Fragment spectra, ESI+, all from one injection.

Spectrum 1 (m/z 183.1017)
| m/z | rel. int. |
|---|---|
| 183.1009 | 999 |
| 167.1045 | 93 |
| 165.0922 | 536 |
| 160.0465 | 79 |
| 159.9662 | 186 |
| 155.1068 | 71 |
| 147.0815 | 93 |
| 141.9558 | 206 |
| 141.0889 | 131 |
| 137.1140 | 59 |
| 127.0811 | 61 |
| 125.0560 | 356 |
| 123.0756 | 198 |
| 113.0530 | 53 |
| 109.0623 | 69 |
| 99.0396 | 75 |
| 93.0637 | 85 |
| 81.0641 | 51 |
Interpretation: Best ion formula, uncertain: C10H15O3+. Eluted at 2.1 min.

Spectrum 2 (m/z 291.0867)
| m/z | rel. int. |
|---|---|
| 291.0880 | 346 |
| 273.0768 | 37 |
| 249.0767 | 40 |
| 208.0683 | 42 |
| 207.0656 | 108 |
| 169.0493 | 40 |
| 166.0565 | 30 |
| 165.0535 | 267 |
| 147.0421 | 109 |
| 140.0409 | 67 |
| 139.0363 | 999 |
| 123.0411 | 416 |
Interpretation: Ion formula C15H15O6+; adduct and structure open. A better scan would help confirm this. Some main peaks are unassigned, so the spectrum may be mixed. Eluted at 2.1 min.

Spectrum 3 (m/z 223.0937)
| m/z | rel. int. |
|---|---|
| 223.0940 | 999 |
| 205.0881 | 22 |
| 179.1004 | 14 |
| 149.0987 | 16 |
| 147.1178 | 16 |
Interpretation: Ion formula C10H16NaO4+; adduct and structure open. A better scan would help confirm this. Eluted at 2.1 min.

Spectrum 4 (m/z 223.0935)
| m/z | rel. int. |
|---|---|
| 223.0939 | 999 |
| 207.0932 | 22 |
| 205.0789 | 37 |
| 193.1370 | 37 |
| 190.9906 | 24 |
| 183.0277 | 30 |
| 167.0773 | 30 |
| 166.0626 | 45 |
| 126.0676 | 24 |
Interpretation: Best ion formula, uncertain: C10H16NaO4+. A better scan would help confirm this. Eluted at 2.1 min.

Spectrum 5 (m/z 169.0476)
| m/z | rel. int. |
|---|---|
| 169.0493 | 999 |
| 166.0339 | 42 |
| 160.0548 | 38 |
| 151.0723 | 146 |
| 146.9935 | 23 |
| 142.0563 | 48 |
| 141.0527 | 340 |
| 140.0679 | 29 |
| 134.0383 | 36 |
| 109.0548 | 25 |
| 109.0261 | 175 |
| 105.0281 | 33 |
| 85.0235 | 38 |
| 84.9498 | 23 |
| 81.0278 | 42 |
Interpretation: Ion formula C8H9O4+; adduct and structure open. A better scan would help confirm this. Eluted at 2.1 min.

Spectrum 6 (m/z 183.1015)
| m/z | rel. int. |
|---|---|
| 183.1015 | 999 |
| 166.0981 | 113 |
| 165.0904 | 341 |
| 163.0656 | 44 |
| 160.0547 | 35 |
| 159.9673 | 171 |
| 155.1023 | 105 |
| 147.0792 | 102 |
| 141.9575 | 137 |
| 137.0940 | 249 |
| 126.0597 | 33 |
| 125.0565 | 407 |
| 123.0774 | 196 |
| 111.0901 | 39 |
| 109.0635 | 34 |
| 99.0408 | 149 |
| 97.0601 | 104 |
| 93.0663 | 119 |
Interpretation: Best ion formula, uncertain: C10H15O3+. Eluted at 2.1 min.

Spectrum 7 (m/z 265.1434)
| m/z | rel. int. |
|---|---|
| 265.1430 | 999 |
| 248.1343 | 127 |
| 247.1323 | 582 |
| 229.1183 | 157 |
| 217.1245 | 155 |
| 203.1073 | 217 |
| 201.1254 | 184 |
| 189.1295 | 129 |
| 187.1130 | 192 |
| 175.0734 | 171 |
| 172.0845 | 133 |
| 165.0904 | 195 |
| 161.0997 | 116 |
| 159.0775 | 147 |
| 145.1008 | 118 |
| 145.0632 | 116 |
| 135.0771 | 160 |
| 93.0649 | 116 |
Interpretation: Ion formula C15H21O4+; adduct and structure open. Eluted at 2.1 min.

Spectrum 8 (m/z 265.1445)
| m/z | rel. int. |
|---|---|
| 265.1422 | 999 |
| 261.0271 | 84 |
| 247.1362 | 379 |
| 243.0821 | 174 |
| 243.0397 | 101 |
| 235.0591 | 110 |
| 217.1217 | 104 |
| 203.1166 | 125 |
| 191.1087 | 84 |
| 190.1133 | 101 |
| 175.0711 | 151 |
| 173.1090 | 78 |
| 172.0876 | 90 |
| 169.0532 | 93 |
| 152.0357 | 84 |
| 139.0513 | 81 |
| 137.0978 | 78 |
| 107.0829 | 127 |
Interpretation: Ion formula C15H21O4+; adduct and structure open. A better scan would help confirm this. Eluted at 2.2 min.

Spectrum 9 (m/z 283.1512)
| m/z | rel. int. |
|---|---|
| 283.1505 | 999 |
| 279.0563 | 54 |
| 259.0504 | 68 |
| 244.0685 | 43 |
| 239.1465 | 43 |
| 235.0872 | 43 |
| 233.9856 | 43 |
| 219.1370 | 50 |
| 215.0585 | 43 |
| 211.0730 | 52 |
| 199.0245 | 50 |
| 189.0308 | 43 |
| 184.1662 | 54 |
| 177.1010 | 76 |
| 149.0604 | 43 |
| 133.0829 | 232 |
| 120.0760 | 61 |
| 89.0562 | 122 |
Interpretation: Best ion formula, uncertain: C15H23O5+. A better scan would help confirm this. Eluted at 2.2 min.

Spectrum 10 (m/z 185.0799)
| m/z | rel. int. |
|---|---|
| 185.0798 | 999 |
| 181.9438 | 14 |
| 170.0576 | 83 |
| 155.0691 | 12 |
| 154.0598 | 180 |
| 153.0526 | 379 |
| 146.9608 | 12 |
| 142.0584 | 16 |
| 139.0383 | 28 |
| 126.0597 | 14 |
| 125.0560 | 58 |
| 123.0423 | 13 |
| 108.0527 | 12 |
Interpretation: Likely 3,4,5-Trimethoxyphenol, COc1cc(O)cc(OC)c1OC or a close isomer (C9H12O4, [M+H]+). Class: Phenols. A better scan would help confirm this. Eluted at 2.2 min.
Annotated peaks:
  185.0798 C9H13O4+ (precursor)
  153.0526 C8H9O3+ (CH4O lost)
  139.0383 C7H7O3+ (C2H6O lost)
Structure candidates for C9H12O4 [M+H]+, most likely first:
  3,4,5-Trimethoxyphenol, COc1cc(O)cc(OC)c1OC 0.31
  2,4,5-trimethoxyphenol, COc1cc(OC)c(OC)cc1O 0.14
  2,3,5-trimethoxyphenol, COc1cc(O)c(OC)c(OC)c1 0.04
  2,4,6-Trimethoxyphenol, COc1cc(OC)c(O)c(OC)c1 0.04
  something else 0.47

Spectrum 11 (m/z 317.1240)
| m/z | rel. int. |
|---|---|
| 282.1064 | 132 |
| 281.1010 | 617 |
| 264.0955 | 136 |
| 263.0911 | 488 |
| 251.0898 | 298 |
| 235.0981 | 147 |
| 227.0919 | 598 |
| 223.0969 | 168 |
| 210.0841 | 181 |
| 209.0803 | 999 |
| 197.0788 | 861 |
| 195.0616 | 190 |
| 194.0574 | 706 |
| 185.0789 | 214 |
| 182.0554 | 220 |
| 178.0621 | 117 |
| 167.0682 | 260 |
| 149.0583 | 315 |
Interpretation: C14H21O8+; most likely C14H20O8 as [M+H]+. No structure assigned. Eluted at 2.3 min.
Annotated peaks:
  281.1010 C14H17O6+ (2 H2O lost)
  263.0911 C14H15O5+ (3 H2O lost)
  251.0898 C13H15O5+ (CH6O3 lost)
  227.0919 C11H15O5+ (C3H6O3 lost)
  223.0969 C12H15O4+ (C2H6O4 lost)
  209.0803 C11H13O4+
  197.0788 C10H13O4+
  185.0789 C9H13O4+
  167.0682 C9H11O3+
  149.0583 C9H9O2+

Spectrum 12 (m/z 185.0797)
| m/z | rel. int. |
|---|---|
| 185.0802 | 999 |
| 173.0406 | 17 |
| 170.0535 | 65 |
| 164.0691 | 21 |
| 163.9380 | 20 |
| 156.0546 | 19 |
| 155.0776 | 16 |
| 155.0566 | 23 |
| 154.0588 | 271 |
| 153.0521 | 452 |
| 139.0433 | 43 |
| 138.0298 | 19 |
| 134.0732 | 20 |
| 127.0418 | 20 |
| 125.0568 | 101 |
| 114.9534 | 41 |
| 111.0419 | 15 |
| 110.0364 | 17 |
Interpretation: Ion formula C9H13O4+; adduct and structure open. A better scan would help confirm this. Eluted at 2.3 min.

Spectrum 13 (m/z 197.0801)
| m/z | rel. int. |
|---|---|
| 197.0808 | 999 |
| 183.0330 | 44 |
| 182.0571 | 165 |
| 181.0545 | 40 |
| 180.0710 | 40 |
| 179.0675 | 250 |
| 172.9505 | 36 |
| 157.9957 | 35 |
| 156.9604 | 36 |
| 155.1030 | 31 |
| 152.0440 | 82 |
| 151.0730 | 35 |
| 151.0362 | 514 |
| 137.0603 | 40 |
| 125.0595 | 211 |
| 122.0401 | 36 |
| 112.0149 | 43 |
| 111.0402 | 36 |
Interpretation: Ion formula C10H13O4+; adduct and structure open. A better scan would help confirm this. Eluted at 2.3 min.

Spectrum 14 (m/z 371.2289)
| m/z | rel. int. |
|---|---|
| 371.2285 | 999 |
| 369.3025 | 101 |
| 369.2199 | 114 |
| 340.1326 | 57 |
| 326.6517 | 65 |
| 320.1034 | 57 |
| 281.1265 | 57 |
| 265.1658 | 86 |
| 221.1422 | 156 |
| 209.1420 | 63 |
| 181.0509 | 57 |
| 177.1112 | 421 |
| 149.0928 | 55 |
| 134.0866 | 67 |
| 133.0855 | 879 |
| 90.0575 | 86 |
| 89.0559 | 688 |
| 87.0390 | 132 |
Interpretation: Best ion formula, uncertain: C16H35O9+. Eluted at 2.4 min.
Annotated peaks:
  371.2285 C16H35O9+ (precursor)
  265.1658 C12H25O6+
  177.1112 C8H17O4+
  133.0855 C6H13O3+

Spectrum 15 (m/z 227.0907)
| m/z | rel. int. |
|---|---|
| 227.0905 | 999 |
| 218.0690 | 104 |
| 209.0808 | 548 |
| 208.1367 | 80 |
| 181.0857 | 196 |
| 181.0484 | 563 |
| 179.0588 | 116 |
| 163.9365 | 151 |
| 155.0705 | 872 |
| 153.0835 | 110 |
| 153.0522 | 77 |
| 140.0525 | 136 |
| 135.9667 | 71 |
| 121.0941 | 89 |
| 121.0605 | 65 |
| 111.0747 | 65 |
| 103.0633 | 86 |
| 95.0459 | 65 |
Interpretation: C11H15O5+; most likely C11H14O5 as [M+H]+. No structure assigned. Eluted at 2.4 min.
Annotated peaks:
  227.0905 C11H15O5+ (precursor)
  209.0808 C11H13O4+ (H2O lost)
  181.0857 C10H13O3+ (CH2O2 lost)
  181.0484 C9H9O4+ (C2H6O lost)
  155.0705 C8H11O3+ (C3H4O2 lost)
  153.0522 C8H9O3+ (C3H6O2 lost)
Structure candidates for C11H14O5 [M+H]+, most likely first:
  COc1cc(C(=O)CCO)cc(OC)c1O 0.32
  something else 0.68

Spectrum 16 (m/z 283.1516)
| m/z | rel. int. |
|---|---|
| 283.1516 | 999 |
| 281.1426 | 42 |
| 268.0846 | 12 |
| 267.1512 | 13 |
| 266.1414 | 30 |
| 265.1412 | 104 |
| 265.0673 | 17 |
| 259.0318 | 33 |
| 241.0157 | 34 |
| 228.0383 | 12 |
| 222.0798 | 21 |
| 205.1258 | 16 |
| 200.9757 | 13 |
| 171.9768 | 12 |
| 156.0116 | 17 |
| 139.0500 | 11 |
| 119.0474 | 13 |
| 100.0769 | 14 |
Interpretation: Best ion formula, uncertain: C15H23O5+. A better scan would help confirm this. Eluted at 2.4 min.

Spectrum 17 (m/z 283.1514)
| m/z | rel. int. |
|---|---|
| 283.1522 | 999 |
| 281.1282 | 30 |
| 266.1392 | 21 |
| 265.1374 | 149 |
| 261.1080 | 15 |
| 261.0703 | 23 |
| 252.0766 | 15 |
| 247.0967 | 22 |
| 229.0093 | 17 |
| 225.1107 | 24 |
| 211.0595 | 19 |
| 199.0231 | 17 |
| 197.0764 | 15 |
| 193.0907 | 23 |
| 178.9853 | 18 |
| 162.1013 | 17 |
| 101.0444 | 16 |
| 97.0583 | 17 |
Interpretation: Best ion formula, uncertain: C15H23O5+. A better scan would help confirm this. Eluted at 2.4 min.

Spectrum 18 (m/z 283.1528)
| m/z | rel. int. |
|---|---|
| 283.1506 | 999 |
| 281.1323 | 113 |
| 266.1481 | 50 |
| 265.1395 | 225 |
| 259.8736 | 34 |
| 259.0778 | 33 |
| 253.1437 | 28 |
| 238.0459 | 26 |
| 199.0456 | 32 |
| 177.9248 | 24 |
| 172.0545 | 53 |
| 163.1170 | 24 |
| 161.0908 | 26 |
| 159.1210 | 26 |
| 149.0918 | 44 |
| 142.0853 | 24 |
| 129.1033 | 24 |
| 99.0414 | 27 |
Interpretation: Neutral losses: H2O to 265.1395. Fragments with one fitting formula: 129.1033 C6H13N2O+. Ranked ion formulas (unconfirmed): C11H19N6O3+ (score 0.34, explains 56%). Eluted at 2.4 min.

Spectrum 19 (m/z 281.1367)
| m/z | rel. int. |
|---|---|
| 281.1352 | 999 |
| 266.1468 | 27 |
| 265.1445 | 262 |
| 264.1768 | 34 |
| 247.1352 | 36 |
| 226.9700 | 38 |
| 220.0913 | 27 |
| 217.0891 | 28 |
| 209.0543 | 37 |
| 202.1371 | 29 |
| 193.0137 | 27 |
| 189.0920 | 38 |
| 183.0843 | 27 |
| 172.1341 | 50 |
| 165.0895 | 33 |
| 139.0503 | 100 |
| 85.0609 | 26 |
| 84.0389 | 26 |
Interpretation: Best ion formula, uncertain: C15H21O5+. A better scan would help confirm this. Eluted at 2.5 min.

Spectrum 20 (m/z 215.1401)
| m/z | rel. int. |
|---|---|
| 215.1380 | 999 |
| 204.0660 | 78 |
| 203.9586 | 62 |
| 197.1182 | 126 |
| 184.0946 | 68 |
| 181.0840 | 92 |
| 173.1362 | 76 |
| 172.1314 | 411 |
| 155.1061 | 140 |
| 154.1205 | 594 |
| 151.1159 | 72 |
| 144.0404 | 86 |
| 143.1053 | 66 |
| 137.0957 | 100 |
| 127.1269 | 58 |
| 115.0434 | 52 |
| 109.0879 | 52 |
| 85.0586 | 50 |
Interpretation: C10H19N2O3+; most likely C10H18N2O3 as [M+H]+. No structure assigned. A better scan would help confirm this. Eluted at 2.5 min.
Annotated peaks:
  215.1380 C10H19N2O3+ (precursor)
  184.0946 C9H14NO3+ (CH5N lost)
  172.1314 C9H18NO2+ (HNCO lost)
  155.1061 C9H15O2+ (CH4N2O lost)
  154.1205 C9H16NO+ (CH3NO2 lost)
  143.1053 C8H15O2+ (C2H4N2O lost)
  137.0957 C9H13O+ (CH6N2O2 lost)
Structure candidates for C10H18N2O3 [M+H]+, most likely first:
  Dethiobiotin, CC1NC(=O)NC1CCCCCC(=O)O 0.25
  something else 0.75

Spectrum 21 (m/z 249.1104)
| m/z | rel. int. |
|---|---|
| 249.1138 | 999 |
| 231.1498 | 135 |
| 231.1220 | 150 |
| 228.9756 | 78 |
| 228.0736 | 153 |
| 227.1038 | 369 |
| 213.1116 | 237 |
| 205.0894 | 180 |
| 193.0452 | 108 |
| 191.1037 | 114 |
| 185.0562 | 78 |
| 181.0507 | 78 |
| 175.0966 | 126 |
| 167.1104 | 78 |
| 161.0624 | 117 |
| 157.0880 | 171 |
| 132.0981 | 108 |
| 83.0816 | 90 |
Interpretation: Best ion formula, uncertain: C14H17O4+. A better scan would help confirm this. Some main peaks are unassigned, so the spectrum may be mixed. Eluted at 2.5 min.

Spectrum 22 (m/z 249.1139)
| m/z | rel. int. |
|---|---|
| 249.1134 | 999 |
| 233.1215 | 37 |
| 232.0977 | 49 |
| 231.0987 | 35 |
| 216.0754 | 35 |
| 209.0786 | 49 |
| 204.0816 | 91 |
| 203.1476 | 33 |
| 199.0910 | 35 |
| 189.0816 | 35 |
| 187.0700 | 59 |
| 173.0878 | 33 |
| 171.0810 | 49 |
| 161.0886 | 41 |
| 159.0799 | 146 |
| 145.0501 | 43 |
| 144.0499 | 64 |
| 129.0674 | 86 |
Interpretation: Ion formula C14H17O4+; adduct and structure open. A better scan would help confirm this. Eluted at 2.5 min.

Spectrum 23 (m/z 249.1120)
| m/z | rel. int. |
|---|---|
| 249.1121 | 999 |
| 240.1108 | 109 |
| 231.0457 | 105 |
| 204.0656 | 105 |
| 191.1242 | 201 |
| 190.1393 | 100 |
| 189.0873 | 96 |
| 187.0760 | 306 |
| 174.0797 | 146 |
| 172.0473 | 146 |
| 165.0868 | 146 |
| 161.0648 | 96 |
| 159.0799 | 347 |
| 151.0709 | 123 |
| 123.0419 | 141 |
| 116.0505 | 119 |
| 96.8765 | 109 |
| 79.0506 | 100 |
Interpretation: Ion formula C14H17O4+; adduct and structure open. A better scan would help confirm this. Eluted at 2.5 min.

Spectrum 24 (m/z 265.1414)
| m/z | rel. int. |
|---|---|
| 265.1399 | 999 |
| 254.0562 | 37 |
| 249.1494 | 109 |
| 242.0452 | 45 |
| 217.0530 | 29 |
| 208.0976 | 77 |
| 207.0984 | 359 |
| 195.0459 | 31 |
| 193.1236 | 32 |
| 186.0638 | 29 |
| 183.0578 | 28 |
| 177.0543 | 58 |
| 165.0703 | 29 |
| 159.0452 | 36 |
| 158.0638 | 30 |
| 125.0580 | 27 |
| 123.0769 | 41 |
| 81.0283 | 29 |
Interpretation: Best ion formula, uncertain: C15H21O4+. A better scan would help confirm this. Eluted at 2.6 min.
Annotated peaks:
  265.1399 C15H21O4+ (precursor)
  207.0984 C12H15O3+ (C3H6O lost)
  177.0543 C10H9O3+ (C5H12O lost)
  165.0703 C13H9+
  125.0580 C7H9O2+

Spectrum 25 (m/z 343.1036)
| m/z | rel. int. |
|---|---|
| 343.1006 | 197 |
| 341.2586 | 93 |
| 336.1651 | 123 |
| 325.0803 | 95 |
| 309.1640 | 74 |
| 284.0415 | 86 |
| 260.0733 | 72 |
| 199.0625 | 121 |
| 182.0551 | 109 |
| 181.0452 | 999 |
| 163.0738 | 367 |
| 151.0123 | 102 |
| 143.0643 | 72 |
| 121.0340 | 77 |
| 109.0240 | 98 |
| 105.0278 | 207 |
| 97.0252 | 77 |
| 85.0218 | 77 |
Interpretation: Ion formula C15H19O9+; adduct and structure open. A better scan would help confirm this. Some main peaks are unassigned, so the spectrum may be mixed. Eluted at 2.6 min.

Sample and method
Sample origin: Homo sapiens
Acquired on: maXis
Sample: clinical group: healthy; material: skin
Dataset: DrugMetabolism
